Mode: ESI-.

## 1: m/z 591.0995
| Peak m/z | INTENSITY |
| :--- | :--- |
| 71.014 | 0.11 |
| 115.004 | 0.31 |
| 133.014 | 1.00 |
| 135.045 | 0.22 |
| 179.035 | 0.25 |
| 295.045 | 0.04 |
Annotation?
Ranked ion formulas (unconfirmed): C26H23O16- 0.84; C18H29N2O16P2- 0.16. If right, neutral C26H24O16, [M-H]-. Assuming C26H23O16-: fragment formulas: 179.035 C9H7O4-, 135.045 C8H7O2-, 133.014 C4H5O5-, 115.004 C4H3O4-, 71.014 C3H3O2-. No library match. Collision energy 27.5.

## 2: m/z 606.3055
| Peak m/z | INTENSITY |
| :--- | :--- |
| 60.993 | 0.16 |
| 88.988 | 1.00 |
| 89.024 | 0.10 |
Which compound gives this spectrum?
Ranked ion formulas (unconfirmed): C28H49NO11P- 0.86. If right, neutral C28H50NO11P, [M-H]-. Assuming C28H49NO11P-: peaks explained: 89.024 C3H5O3-, 88.988 C2HO4-, 60.993 CHO3-. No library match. Collision energy 27.5.

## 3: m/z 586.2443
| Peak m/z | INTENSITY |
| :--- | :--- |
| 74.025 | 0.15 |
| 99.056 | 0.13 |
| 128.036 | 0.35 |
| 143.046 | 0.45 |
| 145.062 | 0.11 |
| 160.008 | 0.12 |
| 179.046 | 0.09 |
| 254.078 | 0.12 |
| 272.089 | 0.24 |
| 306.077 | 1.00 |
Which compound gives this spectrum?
Ion C26H40N3O10S-, likely [M-H]- of C26H41N3O10S; structure open. Class: Carboxylic acids and derivatives. (p = 0.80). Collision energy 27.5.
Peak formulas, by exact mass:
m/z 74.025 C2H4NO2-
m/z 99.056 C4H7N2O-
m/z 128.036 C5H6NO3-
m/z 143.046 C5H7N2O3-
m/z 145.062 C5H9N2O3-
m/z 160.008 C5H6NO3S-
m/z 179.046 C8H7N2O3-
m/z 254.078 C10H12N3O5-
m/z 272.089 C10H14N3O6-
m/z 306.077 C10H16N3O6S-

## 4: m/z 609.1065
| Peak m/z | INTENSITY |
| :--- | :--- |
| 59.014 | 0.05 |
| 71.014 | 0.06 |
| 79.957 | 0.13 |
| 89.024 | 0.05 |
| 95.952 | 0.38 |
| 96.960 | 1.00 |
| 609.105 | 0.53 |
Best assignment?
Ion formula probably C22H29N2O14S2-. (p = 0.62). Collision energy 27.5.
Peak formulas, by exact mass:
m/z 59.014 C2H3O2-
m/z 71.014 C3H3O2-
m/z 89.024 C3H5O3-
m/z 96.960 HO4S-
m/z 609.105 C22H29N2O14S2- (precursor)

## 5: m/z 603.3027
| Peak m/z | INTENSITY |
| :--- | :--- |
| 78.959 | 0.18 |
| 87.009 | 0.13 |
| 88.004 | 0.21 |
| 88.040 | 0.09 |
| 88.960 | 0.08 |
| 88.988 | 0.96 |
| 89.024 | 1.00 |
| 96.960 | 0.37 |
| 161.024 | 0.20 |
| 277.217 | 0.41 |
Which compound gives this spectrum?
Low-mass fragments fit 89.024 C3H5O3-, 88.040 C3H6NO2-, 87.009 C3H3O3-. Often a marker: 89.024 (lactate); isomers are possible. No formula scored well. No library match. Collision energy 27.5.

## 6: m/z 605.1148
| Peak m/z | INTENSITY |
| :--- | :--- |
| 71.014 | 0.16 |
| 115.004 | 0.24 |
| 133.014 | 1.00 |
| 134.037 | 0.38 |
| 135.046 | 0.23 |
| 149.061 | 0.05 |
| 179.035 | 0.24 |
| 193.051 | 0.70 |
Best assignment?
Low-mass fragments fit 115.004 C4H3O4-, 71.014 C3H3O2-. No formula scored well. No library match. Collision energy 27.5.

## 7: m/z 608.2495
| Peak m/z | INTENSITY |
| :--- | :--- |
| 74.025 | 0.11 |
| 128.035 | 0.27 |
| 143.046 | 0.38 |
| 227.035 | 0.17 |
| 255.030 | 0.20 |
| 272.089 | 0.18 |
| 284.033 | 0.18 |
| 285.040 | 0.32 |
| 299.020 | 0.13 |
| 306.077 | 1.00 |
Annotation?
Low-mass fragments fit 143.046 C5H7N2O3-, 128.035 C5H6NO3-, 74.025 C2H4NO2-. No formula scored well. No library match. Collision energy 27.5.

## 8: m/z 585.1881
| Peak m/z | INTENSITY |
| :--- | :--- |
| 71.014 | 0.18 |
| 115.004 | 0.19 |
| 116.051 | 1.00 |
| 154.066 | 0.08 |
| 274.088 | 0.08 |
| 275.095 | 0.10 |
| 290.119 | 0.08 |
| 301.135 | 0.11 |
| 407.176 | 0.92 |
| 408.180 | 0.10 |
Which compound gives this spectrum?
Ranked ion formulas (unconfirmed): C32H29N2O9- 0.58. If right, neutral C32H30N2O9, [M-H]-. Assuming C32H29N2O9-: assigned ions: 407.176 C27H23N2O2-, 301.135 C20H17N2O-, 290.119 C19H16NO2-, 274.088 C18H12NO2-, 154.066 C11H8N-, 116.051 C8H6N-, 115.004 C4H3O4-, 71.014 C3H3O2-. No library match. Collision energy 27.5.

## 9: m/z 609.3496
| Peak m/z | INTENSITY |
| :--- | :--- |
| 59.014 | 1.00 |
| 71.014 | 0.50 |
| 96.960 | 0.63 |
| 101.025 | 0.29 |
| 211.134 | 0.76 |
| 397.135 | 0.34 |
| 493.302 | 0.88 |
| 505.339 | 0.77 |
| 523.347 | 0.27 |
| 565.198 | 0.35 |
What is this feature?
Ion formula probably C29H53O13-. This spectrum alone may not be enough to confirm it. (p = 0.69). Collision energy 27.5.
Peak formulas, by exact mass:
m/z 59.014 C2H3O2-
m/z 71.014 C3H3O2-
m/z 101.025 C4H5O3-
m/z 211.134 C12H19O3-
m/z 493.302 C24H45O10- (C5H8O3 lost)
m/z 505.339 C26H49O9- (C3H4O4 lost)

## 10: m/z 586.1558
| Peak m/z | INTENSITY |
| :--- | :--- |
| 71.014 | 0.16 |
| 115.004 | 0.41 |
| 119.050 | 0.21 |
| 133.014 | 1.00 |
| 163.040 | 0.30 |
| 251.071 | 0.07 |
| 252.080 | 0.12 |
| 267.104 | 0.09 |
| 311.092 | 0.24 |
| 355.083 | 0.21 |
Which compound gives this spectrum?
Low-mass fragments fit 115.004 C4H3O4-, 71.014 C3H3O2-. No formula scored well. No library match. Collision energy 27.5.

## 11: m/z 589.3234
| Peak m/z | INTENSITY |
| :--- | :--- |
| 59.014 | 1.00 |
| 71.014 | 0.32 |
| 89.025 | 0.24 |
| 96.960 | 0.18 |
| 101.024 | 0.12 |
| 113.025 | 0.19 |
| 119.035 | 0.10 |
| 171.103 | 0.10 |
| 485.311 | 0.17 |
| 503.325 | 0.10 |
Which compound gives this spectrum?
Ion C29H49O12-, likely [M-H]- of C29H50O12; structure open. (p = 0.82). Collision energy 27.5.
Peak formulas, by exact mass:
m/z 59.014 C2H3O2-
m/z 71.014 C3H3O2-
m/z 89.025 C3H5O3-
m/z 101.024 C4H5O3-
m/z 113.025 C5H5O3-
m/z 119.035 C4H7O4-
m/z 171.103 C9H15O3-
m/z 503.325 C26H47O9- (C3H2O3 lost)

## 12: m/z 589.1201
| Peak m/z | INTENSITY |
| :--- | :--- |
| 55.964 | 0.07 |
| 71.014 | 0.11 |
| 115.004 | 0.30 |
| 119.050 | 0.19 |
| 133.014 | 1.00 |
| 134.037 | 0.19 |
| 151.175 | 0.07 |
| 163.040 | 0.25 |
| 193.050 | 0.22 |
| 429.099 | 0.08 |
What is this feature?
Low-mass fragments fit 115.004 C4H3O4-, 71.014 C3H3O2-. No formula scored well. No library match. Collision energy 27.5.

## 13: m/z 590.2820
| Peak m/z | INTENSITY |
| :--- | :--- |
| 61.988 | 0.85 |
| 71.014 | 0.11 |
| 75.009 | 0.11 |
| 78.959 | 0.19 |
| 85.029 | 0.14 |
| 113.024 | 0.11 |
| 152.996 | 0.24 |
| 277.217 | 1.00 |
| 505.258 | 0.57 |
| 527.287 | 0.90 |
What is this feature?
Ion formula probably C27H44NO13-. (p = 0.51). Collision energy 27.5.
Peak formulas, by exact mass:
m/z 71.014 C3H3O2-
m/z 75.009 C2H3O3-
m/z 85.029 C4H5O2-
m/z 113.024 C5H5O3-
m/z 277.217 C18H29O2-

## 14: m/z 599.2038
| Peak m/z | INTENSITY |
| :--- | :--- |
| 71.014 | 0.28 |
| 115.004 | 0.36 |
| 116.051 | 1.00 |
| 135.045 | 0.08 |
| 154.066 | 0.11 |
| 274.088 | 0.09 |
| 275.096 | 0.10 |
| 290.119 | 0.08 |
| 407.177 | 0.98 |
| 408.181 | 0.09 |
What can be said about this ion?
Low-mass fragments fit 116.051 C8H6N-, 115.004 C4H3O4-, 71.014 C3H3O2-. Ranked ion formulas (unconfirmed): C33H31N2O9- 0.45. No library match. Collision energy 27.5.

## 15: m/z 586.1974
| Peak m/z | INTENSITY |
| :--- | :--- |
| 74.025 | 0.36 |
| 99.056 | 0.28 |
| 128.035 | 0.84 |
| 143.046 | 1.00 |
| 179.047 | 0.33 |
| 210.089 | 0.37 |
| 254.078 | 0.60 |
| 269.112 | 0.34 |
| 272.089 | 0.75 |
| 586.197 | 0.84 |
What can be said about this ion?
Low-mass fragments fit 143.046 C5H7N2O3-, 128.035 C5H6NO3-, 99.056 C4H7N2O-, 74.025 C2H4NO2-. Often a marker: 74.025 (glycinate); isomers are possible. Ranked ion formulas (unconfirmed): C27H32N5O8S- 0.20. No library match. Collision energy 27.5.

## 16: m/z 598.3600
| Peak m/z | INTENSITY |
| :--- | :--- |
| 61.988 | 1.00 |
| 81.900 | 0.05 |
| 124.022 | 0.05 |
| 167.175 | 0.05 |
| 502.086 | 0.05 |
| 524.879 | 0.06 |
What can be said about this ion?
Ion formula probably C31H52NO10-. (p = 0.51). Collision energy 27.5.

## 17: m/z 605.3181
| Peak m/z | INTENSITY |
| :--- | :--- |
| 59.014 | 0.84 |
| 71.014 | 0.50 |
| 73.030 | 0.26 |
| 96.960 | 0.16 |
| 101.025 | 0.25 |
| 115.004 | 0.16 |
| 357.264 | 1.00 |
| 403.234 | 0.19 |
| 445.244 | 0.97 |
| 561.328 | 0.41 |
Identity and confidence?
Ion formula probably C29H49O13-. (p = 0.66). Collision energy 27.5.
Peak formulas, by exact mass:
m/z 59.014 C2H3O2-
m/z 71.014 C3H3O2-
m/z 73.030 C3H5O2-
m/z 101.025 C4H5O3-
m/z 115.004 C4H3O4-
m/z 403.234 C20H35O8-
m/z 445.244 C22H37O9- (C7H12O4 lost)
m/z 561.328 C28H49O11- (CO2 lost)

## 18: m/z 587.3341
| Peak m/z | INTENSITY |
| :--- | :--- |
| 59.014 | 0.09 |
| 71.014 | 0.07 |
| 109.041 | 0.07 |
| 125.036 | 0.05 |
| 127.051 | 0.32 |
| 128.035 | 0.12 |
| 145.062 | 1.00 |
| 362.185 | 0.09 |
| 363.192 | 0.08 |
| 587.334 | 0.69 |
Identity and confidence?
Ion C32H47N2O8-, likely [M-H]- of C32H48N2O8; structure open. (p = 0.82). Collision energy 27.5.
Peak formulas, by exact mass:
m/z 59.014 C2H3O2-
m/z 71.014 C3H3O2-
m/z 109.041 C5H5N2O-
m/z 125.036 C5H5N2O2-
m/z 127.051 C5H7N2O2-
m/z 128.035 C5H6NO3-
m/z 145.062 C5H9N2O3-
m/z 587.334 C32H47N2O8- (precursor)

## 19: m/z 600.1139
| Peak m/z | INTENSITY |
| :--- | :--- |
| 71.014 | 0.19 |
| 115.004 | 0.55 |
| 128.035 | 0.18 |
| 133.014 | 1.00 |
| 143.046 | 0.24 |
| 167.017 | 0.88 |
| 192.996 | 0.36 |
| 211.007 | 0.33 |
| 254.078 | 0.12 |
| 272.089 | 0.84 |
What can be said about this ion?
Low-mass fragments fit 143.046 C5H7N2O3-, 128.035 C5H6NO3-, 115.004 C4H3O4-, 71.014 C3H3O2-. No formula scored well. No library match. Collision energy 27.5.

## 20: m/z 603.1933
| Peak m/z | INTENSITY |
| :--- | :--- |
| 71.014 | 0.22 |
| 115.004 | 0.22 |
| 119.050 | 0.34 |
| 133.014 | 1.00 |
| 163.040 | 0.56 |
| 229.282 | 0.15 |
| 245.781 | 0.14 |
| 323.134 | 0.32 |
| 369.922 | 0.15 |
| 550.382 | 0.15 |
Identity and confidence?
Ion formula probably C26H35O16-. (p = 0.86). Collision energy 27.5.
Peak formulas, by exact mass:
m/z 71.014 C3H3O2-
m/z 115.004 C4H3O4-
m/z 119.050 C8H7O-
m/z 133.014 C4H5O5-
m/z 163.040 C9H7O3-

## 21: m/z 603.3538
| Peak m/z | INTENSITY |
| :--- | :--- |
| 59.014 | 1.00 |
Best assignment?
Ion formula probably C34H51O9-. (p = 0.81). Collision energy 27.5.
Peak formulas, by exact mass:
m/z 59.014 C2H3O2-

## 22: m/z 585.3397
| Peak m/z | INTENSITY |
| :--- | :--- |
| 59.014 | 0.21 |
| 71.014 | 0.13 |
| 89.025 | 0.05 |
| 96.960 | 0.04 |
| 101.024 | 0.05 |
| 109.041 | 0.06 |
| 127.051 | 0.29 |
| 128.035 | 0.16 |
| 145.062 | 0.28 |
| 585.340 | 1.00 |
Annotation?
Ranked ion formulas (unconfirmed): C29H49N2O10- 0.84. If right, neutral C29H50N2O10, [M-H]-. Assuming C29H49N2O10-: assigned ions: 145.062 C5H9N2O3-, 128.035 C5H6NO3-, 127.051 C5H7N2O2-, 109.041 C5H5N2O-, 101.024 C4H5O3-, 89.025 C3H5O3-, 71.014 C3H3O2-, 59.014 C2H3O2-. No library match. Collision energy 27.5.

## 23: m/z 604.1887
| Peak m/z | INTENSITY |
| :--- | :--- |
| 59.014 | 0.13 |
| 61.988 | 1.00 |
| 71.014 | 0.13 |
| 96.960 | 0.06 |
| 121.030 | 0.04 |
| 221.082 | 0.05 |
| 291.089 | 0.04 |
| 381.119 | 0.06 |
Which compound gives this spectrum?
Low-mass fragments fit 71.014 C3H3O2-, 59.014 C2H3O2-. No formula scored well. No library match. Collision energy 27.5.

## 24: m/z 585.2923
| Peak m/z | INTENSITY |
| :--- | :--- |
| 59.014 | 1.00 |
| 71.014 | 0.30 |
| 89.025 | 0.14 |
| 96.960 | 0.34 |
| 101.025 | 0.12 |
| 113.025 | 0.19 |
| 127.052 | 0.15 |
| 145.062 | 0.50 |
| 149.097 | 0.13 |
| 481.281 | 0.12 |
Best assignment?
Ion C29H45O12-, likely [M-H]- of C29H46O12; structure open. Class: Prenol lipids. (p = 0.84). Collision energy 27.5.
Peak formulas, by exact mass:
m/z 59.014 C2H3O2-
m/z 71.014 C3H3O2-
m/z 89.025 C3H5O3-
m/z 101.025 C4H5O3-
m/z 113.025 C5H5O3-
m/z 149.097 C10H13O-
m/z 481.281 C26H41O8- (C3H4O4 lost)

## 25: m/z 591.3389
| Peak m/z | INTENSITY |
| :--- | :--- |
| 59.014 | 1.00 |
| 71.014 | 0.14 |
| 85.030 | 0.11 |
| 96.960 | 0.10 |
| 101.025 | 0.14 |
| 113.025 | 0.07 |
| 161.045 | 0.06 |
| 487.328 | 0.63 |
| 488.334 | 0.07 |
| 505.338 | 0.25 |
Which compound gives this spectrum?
Ion C29H51O12-, likely [M-H]- of C29H52O12; structure open. (p = 0.89). Collision energy 27.5.
Peak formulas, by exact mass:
m/z 59.014 C2H3O2-
m/z 71.014 C3H3O2-
m/z 85.030 C4H5O2-
m/z 101.025 C4H5O3-
m/z 113.025 C5H5O3-
m/z 487.328 C26H47O8- (C3H4O4 lost)
m/z 505.338 C26H49O9- (C3H2O3 lost)

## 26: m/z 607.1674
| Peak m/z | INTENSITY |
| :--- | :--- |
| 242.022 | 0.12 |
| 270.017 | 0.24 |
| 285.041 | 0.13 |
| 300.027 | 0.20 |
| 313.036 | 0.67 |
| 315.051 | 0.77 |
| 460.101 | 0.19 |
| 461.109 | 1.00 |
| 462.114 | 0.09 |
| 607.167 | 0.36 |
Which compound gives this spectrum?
Likely Isorhamnetin-3,7-dirhamnoside, COc1cc(-c2oc3cc(OC4OC(C)C(O)C(O)C4O)cc(O)c3c(=O)c2OC2OC(C)C(O)C(O)C2O)ccc1O or a close isomer (C28H32O15, [M-H]-). Class: Flavonoids. (p = 0.89). Collision energy 27.5.
Peak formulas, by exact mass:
m/z 285.041 C15H9O6-
m/z 300.027 C15H8O7-•
m/z 313.036 C16H9O7-
m/z 315.051 C16H11O7-
m/z 460.101 C22H20O11-•
m/z 461.109 C22H21O11- (C6H10O4 lost)
m/z 607.167 C28H31O15- (precursor)
Candidates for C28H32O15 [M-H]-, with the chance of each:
0.07 COc1ccc(-c2oc3cc(OC4OC(C)C(O)C(O)C4O)cc(O)c3c(=O)c2OC2OC(C)C(O)C(O)C2O)cc1O
0.06 Isorhamnetin-3,7-dirhamnoside, COc1cc(-c2oc3cc(OC4OC(C)C(O)C(O)C4O)cc(O)c3c(=O)c2OC2OC(C)C(O)C(O)C2O)ccc1O
0.87 something else

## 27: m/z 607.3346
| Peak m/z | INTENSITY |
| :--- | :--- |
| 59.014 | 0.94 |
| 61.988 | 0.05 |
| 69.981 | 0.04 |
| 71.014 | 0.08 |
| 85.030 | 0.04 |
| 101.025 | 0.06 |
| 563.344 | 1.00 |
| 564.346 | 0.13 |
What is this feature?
Ion C29H51O13-, likely [M-H]- of C29H52O13; structure open. (p = 0.86). Collision energy 27.5.
Peak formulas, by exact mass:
m/z 59.014 C2H3O2-
m/z 71.014 C3H3O2-
m/z 85.030 C4H5O2-
m/z 101.025 C4H5O3-
m/z 563.344 C28H51O11- (CO2 lost)

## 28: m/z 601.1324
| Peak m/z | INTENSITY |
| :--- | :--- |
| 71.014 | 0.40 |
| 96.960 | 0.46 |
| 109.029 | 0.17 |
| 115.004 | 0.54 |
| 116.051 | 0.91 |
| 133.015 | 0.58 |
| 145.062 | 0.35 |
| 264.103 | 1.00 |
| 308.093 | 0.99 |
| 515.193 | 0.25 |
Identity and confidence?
Low-mass fragments fit 145.062 C5H9N2O3-, 116.051 C8H6N-, 115.004 C4H3O4-, 109.029 C6H5O2-, 71.014 C3H3O2-. No formula scored well. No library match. Collision energy 27.5.

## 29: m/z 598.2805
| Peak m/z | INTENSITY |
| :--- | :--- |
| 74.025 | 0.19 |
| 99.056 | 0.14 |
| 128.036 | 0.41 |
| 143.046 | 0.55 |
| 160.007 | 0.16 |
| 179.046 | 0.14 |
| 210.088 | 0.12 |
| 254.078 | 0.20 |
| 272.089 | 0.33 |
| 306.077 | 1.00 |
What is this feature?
Ion C28H44N3O9S-, likely [M-H]- of C28H45N3O9S; structure open. Class: Carboxylic acids and derivatives. (p = 0.71). Collision energy 27.5.
Peak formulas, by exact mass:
m/z 74.025 C2H4NO2-
m/z 99.056 C4H7N2O-
m/z 128.036 C5H6NO3-
m/z 143.046 C5H7N2O3-
m/z 160.007 C5H6NO3S-
m/z 179.046 C8H7N2O3-
m/z 210.088 C9H12N3O3-
m/z 254.078 C10H12N3O5-
m/z 272.089 C10H14N3O6-
m/z 306.077 C10H16N3O6S-

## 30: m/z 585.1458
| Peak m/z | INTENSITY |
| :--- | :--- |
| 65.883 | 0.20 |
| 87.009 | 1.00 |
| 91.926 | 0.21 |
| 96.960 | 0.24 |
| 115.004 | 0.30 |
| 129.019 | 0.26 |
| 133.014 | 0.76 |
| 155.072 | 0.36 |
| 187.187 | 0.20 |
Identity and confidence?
Low-mass fragments fit 155.072 C8H11O3-, 115.004 C4H3O4-, 87.009 C3H3O3-. No formula scored well. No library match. Collision energy 27.5.

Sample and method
Source given for the study: Raphanus sativus
Mass spectrometer: Q Exactive
Data set: Reference metabolome of Raphanus sativus, several tissues, redundant spectra removed
